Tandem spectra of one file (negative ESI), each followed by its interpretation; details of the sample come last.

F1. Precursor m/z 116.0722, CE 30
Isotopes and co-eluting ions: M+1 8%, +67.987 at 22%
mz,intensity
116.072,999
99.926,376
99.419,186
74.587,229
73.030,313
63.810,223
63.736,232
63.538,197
The ion is C5H10NO2-. This scan alone may not settle the call. Some main peaks are unassigned, so the spectrum may be mixed. tR 2.6 min.

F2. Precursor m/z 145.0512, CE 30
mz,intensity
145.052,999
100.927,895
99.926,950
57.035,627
The ion is C6H9O4-. Some main peaks are unassigned, so the spectrum may be mixed. The spectrum may be mixed. tR 2.6 min.

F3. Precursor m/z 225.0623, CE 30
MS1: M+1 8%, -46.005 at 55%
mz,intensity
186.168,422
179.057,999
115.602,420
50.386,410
The ion is C7H13O8-. This scan alone may not settle the call. Some main peaks are unassigned, so the spectrum may be mixed. tR 2.6 min.

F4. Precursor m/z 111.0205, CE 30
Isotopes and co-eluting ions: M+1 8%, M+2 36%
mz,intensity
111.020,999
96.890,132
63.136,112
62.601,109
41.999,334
The ion is C4H3N2O2-. This scan alone may not settle the call. tR 2.6 min.

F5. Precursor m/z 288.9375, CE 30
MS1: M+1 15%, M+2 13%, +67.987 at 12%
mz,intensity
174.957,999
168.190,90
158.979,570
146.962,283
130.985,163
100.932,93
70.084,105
Reads as inorganic or metal-containing ion. (p = 0.80). tR 2.6 min.

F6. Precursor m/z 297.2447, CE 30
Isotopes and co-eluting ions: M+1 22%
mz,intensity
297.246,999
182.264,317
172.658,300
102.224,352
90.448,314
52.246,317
Tentative composition C18H33O3-. This scan alone may not settle the call. Some main peaks are unassigned, so the spectrum may be mixed. tR 2.6 min.

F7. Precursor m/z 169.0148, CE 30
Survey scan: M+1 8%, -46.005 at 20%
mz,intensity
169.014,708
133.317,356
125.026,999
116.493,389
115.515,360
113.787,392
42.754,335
The ion is C7H5O5-. This scan alone may not settle the call. Some main peaks are unassigned, so the spectrum may be mixed. tR 2.6 min.

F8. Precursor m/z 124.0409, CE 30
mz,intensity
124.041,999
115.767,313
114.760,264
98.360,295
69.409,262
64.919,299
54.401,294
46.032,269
The ion is C6H6NO2-. This scan alone may not settle the call. Some main peaks are unassigned, so the spectrum may be mixed. tR 2.6 min.

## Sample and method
Acquired on: Thermo Orbitrap Exploris 120
Preparation in this study: Milk culture extracted with methanol and methyl tert-butyl ether, filtered 0.22 um; reversed-phase UHPLC (HSS T3) on Orbitrap, full scan m/z 70-1050, positive and negative ESI; Compound Discoverer.
Method: negative ion mode
Treatment: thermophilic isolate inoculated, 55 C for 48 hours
Group: thermophile
Material: sterilized milk culture
Strain: isolate BR2
Data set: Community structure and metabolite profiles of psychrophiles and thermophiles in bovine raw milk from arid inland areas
